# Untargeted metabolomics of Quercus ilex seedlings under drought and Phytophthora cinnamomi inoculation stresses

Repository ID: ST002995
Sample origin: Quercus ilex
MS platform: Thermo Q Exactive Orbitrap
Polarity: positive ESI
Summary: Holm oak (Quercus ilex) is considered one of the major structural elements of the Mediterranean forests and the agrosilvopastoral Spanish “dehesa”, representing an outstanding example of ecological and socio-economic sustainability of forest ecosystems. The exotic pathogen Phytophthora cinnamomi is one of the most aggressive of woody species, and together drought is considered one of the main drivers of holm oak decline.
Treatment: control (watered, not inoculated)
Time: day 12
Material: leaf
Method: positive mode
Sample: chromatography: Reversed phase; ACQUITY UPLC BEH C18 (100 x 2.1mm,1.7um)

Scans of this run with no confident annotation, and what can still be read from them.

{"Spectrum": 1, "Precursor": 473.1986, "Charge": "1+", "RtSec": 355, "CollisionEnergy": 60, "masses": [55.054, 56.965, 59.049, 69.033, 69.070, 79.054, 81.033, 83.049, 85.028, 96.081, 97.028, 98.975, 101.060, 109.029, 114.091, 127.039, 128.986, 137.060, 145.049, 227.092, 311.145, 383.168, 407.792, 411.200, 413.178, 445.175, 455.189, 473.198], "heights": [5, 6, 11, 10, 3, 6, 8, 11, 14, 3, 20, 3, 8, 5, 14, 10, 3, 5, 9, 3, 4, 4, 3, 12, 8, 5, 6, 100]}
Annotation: Ion C20H34NaO11+, likely [M+Na]+ of C20H34O11; structure open. A better scan would help confirm this.
Ranked candidates for C20H34O11 [M+Na]+: CC(CC=CCC(C)C(CC(=O)O)OC1OC(CO)C(O)C(O)C1O)C(O)CC(=O)O (14%); none of these (86%)
Annotated peaks: 473.198 = C20H34NaO11+ precursor; 455.189 = C20H32NaO10+ (H2O lost); 413.178 = C18H30NaO9+ (C2H4O2 lost); 411.200 = C19H32NaO8+ (CH2O3 lost); 383.168 = C17H28NaO8+ (C3H6O3 lost); 227.092 = C11H15O5+; 145.049 = C6H9O4+; 137.060 = C8H9O2+; 127.039 = C6H7O3+; 109.029 = C6H5O2+; 101.060 = C5H9O2+; 97.028 = C5H5O2+; 85.028 = C4H5O2+; 83.049 = C5H7O+; 81.033 = C5H5O+; 79.054 = C6H7+; 69.070 = C5H9+; 69.033 = C4H5O+; 59.049 = C3H7O+; 55.054 = C4H7+

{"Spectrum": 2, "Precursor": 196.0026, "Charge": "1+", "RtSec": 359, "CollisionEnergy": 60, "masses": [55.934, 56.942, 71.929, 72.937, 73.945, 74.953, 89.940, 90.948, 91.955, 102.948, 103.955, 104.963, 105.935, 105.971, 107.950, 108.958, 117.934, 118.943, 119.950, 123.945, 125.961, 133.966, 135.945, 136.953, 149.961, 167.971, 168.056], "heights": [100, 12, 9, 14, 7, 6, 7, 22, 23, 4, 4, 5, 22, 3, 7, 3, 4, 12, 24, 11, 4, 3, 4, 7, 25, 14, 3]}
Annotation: Likely inorganic or metal-containing ion.

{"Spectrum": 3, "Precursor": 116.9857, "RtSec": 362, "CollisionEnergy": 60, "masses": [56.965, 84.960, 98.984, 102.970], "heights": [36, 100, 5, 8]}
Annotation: Likely inorganic or metal-containing ion.

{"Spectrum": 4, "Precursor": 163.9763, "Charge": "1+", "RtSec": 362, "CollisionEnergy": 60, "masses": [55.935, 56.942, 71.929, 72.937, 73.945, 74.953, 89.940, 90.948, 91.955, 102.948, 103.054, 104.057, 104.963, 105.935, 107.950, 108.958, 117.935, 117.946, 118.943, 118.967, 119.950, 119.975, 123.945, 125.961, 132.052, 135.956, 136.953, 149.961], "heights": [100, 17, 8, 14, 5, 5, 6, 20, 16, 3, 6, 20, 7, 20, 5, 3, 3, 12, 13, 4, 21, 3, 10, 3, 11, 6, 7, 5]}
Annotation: Likely inorganic or metal-containing ion.

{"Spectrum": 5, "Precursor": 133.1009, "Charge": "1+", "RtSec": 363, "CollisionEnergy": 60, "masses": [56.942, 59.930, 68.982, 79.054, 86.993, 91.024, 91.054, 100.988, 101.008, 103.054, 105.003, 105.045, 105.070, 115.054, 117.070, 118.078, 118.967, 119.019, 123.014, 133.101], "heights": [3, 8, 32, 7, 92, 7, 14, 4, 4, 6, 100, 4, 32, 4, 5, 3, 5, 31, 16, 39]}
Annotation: Ion formula C10H13+; adduct and structure open. May be an in-source fragment. Some main peaks are unassigned, so the spectrum may be mixed. The spectrum may be mixed.

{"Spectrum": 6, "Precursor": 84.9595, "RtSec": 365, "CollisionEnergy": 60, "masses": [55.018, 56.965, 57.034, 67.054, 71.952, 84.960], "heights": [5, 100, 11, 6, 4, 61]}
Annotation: Likely inorganic or metal-containing ion.

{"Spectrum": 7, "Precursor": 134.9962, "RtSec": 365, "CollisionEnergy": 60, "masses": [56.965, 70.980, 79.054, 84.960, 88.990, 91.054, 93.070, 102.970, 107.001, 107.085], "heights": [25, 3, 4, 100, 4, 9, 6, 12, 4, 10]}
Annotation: Likely calcium adduct ion: CaC2H7O4+. The spectrum may be mixed.

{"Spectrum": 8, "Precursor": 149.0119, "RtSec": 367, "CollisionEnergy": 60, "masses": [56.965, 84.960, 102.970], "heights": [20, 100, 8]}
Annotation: Likely calcium adduct ion: CaC3H9O4+.

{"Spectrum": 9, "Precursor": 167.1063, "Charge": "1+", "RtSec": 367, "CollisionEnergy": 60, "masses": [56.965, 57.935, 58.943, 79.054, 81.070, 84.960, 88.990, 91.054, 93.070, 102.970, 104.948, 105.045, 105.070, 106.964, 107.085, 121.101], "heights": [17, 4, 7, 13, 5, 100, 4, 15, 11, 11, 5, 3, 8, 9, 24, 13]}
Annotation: Ion C10H15O2+, likely [M+H]+ of C10H14O2; structure open. Some main peaks are unassigned, so the spectrum may be mixed.

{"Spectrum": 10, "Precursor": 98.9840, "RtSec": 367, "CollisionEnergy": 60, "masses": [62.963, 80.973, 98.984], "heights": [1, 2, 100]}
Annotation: Likely inorganic or metal-containing ion. A better scan would help confirm this.

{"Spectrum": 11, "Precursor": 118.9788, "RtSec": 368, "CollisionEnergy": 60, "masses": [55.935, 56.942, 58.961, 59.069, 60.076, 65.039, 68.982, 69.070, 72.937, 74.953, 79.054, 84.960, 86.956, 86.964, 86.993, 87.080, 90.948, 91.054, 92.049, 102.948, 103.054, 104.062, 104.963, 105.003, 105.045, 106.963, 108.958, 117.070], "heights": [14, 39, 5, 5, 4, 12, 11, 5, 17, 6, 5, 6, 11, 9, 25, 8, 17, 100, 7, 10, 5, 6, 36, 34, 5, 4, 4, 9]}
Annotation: Losses from the precursor: C2H4 to 90.948, C2H6O to 72.937.

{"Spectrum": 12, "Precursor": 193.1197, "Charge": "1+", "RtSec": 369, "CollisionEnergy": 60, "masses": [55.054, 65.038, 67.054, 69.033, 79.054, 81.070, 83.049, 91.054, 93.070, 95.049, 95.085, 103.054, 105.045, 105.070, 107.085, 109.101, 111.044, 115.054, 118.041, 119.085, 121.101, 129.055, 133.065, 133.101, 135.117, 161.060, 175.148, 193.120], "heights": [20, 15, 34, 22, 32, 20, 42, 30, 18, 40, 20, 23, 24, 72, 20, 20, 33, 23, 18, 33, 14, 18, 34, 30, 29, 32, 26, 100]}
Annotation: Ion C10H18NaO2+, likely [M+Na]+ of C10H18O2; structure open.
Ranked candidates for C10H18O2 [M+Na]+: Sobrerol, CC1=CCC(C(C)(C)O)CC1O (41%); 2-exo-hydroxy-1,8-cineole, CC1(C)OC2(C)CCC1CC2O (7%); 1,7,7-trimethylbicyclo[2.2.1]heptane-2,3-diol, CC1(C)C2CCC1(C)C(O)C2O (4%); 2-[(1S)-4-(hydroxymethyl)cyclohex-3-en-1-yl]propan-2-ol, CC(C)(O)C1CC=C(CO)CC1 (3%); CC1(C)C2CC(O)C(C)(O)C1C2 (3%); none of these (42%)
Annotated peaks: 193.120 = C10H18NaO2+ precursor; 135.117 = C10H15+ (H3NaO2 lost); 133.101 = C10H13+ (H5NaO2 lost); 121.101 = C9H13+ (CH5NaO2 lost); 119.085 = C9H11+ (CH7NaO2 lost); 109.101 = C8H13+ (C2H5NaO2 lost); 107.085 = C8H11+ (C2H7NaO2 lost); 105.070 = C8H9+ (C2H9NaO2 lost); 95.085 = C7H11+ (C3H7NaO2 lost); 95.049 = C6H7O+ (C4H11NaO lost); 93.070 = C7H9+; 91.054 = C7H7+; 83.049 = C5H7O+; 81.070 = C6H9+; 79.054 = C6H7+; 69.033 = C4H5O+; 67.054 = C5H7+; 65.038 = C5H5+; 55.054 = C4H7+

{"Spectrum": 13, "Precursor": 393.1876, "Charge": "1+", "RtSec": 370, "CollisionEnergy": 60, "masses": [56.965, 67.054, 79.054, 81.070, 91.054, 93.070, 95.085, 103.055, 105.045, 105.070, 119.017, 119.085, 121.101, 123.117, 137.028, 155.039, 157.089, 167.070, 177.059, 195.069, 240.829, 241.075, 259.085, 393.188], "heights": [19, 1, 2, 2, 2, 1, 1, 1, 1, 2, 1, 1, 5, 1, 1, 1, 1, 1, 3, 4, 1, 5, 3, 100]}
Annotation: Ion formula C19H30NaO7+; adduct and structure open. This ion alone may not settle the call.

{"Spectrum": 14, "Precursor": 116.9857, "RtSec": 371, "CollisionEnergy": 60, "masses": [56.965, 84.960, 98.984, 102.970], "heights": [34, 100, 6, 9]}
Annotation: Likely inorganic or metal-containing ion.

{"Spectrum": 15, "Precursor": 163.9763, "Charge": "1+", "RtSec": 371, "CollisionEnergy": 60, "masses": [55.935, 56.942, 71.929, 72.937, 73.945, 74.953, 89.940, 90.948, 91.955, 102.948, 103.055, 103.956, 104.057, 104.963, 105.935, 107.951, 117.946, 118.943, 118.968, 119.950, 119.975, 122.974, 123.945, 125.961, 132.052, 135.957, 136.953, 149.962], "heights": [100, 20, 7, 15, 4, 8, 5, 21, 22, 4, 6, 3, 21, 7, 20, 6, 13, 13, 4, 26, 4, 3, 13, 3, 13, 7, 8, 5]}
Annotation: Likely inorganic or metal-containing ion.

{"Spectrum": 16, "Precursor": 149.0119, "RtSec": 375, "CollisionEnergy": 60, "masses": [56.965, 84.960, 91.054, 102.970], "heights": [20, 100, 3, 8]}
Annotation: Likely calcium adduct ion: CaC3H9O4+.

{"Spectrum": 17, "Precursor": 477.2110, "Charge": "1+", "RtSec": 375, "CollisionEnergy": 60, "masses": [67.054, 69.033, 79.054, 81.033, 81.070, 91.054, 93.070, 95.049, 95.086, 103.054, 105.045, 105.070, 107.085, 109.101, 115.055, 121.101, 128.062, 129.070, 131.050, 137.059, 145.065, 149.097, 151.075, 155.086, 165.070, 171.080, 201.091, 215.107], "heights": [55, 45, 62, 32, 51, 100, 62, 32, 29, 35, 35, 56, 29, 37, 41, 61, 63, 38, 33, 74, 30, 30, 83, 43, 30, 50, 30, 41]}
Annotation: Best ion formula, uncertain: C25H33O9+.
Annotated peaks: 215.107 = C14H15O2+; 201.091 = C13H13O2+; 171.080 = C12H11O+; 165.070 = C13H9+; 155.086 = C12H11+; 151.075 = C9H11O2+; 149.097 = C10H13O+; 145.065 = C10H9O+; 137.059 = C8H9O2+; 131.050 = C9H7O+; 129.070 = C10H9+; 128.062 = C10H8+•; 121.101 = C9H13+; 115.055 = C9H7+; 109.101 = C8H13+; 107.085 = C8H11+; 105.070 = C8H9+; 103.054 = C8H7+; 95.086 = C7H11+; 95.049 = C6H7O+; 93.070 = C7H9+; 91.054 = C7H7+; 81.070 = C6H9+; 81.033 = C5H5O+; 79.054 = C6H7+; 69.033 = C4H5O+; 67.054 = C5H7+

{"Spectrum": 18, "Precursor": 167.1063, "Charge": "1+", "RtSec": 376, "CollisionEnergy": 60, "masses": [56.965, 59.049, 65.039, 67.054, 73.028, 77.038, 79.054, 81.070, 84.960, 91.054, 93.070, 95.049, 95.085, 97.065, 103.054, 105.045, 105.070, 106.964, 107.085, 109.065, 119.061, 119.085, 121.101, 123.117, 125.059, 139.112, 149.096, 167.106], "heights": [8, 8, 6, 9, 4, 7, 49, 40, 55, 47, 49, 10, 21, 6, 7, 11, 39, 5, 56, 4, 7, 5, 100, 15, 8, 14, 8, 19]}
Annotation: Ion C10H15O2+, likely [M+H]+ of C10H14O2; structure open.
Annotated peaks: 167.106 = C10H15O2+ precursor; 149.096 = C10H13O+ (H2O lost); 139.112 = C9H15O+ (CO lost); 125.059 = C7H9O2+ (C3H6 lost); 123.117 = C9H15+ (CO2 lost); 121.101 = C9H13+ (CH2O2 lost); 119.085 = C9H11+ (CH4O2 lost); 109.065 = C7H9O+ (C3H6O lost); 107.085 = C8H11+ (C2H4O2 lost); 105.070 = C8H9+ (C2H6O2 lost); 103.054 = C8H7+ (C2H8O2 lost); 97.065 = C6H9O+ (C4H6O lost); 95.085 = C7H11+ (C3H4O2 lost); 95.049 = C6H7O+ (C4H8O lost); 93.070 = C7H9+ (C3H6O2 lost); 91.054 = C7H7+ (C3H8O2 lost); 81.070 = C6H9+ (C4H6O2 lost); 79.054 = C6H7+ (C4H8O2 lost); 77.038 = C6H5+ (C4H10O2 lost); 73.028 = C3H5O2+ (C7H10 lost); 67.054 = C5H7+; 65.039 = C5H5+; 59.049 = C3H7O+

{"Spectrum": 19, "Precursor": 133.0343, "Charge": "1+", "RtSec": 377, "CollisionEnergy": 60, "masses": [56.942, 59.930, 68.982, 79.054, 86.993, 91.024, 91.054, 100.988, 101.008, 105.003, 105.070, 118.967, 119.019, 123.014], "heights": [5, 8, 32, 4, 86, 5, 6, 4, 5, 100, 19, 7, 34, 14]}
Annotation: Likely magnesium adduct ion: MgC3H9O4+.
